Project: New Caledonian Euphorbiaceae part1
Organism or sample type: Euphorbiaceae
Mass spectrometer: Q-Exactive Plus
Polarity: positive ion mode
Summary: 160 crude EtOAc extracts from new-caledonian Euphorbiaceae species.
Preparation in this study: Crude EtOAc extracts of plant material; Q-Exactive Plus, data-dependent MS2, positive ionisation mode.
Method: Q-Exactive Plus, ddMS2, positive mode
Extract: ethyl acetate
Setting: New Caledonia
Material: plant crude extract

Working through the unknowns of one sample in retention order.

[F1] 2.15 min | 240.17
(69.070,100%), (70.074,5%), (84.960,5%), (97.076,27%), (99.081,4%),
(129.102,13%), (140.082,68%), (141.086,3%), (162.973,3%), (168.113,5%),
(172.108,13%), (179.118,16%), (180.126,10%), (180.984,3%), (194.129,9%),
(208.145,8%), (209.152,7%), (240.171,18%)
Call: Low-mass fragments fit 172.108 C7H14N3O2+, 140.082 C6H10N3O+, 129.102 C6H13N2O+, 97.076 C5H9N2+, 69.070 C5H9+. No formula scored well. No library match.

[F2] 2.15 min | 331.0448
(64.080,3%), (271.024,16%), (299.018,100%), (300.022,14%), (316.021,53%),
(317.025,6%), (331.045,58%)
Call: No formula scored well. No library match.

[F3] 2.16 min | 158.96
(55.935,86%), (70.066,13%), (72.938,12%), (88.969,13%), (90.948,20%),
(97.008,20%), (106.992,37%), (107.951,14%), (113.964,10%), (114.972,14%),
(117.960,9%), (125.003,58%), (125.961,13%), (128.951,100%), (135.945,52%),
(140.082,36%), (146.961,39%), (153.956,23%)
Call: Reads as inorganic or metal-containing ion. Confidence 0.80.
